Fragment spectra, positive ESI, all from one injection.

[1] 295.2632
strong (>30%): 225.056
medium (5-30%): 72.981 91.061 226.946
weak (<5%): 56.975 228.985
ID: Likely siloxane background ion. A better scan would help confirm this. Confidence 0.93. It comes off at 17 s.

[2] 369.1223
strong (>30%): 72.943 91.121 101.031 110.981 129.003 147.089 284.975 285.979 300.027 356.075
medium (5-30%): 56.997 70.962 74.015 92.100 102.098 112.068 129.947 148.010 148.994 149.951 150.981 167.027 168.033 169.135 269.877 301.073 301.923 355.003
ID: No confident formula. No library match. It comes off at 17 s.

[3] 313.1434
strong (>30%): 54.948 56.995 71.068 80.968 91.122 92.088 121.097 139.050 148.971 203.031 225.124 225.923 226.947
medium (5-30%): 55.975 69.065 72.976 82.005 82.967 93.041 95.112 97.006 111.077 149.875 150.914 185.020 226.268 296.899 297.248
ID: No confident formula. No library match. It comes off at 17 s.

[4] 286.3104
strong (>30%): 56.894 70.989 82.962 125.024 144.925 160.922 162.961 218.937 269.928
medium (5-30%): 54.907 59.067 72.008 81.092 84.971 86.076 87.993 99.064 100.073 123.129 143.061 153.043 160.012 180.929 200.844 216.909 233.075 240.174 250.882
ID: Tentative composition C18H40NO+. Some main peaks are unassigned, so the spectrum may be mixed. It comes off at 16 s.

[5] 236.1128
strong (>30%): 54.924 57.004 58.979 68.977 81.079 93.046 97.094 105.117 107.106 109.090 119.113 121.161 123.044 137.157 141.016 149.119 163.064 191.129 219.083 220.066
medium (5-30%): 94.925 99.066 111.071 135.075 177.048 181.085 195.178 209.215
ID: No confident formula. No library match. It comes off at 17 s.

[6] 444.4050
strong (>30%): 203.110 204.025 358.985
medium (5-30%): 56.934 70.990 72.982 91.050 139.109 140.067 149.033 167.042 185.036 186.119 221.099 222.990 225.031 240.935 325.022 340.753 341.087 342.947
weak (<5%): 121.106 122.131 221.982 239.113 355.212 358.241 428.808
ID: The ion is C26H54NO4+. A better scan would help confirm this. Some main peaks are unassigned, so the spectrum may be mixed. It comes off at 17 s.

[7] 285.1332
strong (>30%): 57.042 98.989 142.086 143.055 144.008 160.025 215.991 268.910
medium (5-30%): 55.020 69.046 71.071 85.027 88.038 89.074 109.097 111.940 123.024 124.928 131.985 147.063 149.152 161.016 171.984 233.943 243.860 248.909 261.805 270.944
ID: Tentative composition C14H21O6+. This ion alone may not settle the call. Some main peaks are unassigned, so the spectrum may be mixed. It comes off at 17 s.

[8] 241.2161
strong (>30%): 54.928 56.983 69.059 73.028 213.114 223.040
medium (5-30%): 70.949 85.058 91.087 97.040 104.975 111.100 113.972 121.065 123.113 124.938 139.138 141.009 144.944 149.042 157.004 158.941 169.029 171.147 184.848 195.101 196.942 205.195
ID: Losses from the precursor: 2 H2O to 205.195. Assigned ions: 205.195 C15H25+, 73.028 C3H5O2+. Tentative composition C15H29O2+. Some main peaks are unassigned, so the spectrum may be mixed. It comes off at 17 s.

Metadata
Organism or sample type: Homo sapiens
Acquired on: Orbitrap Eclipse
Material: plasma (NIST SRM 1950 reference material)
Method: MS/MS in quadrupole linear ion trap
Title: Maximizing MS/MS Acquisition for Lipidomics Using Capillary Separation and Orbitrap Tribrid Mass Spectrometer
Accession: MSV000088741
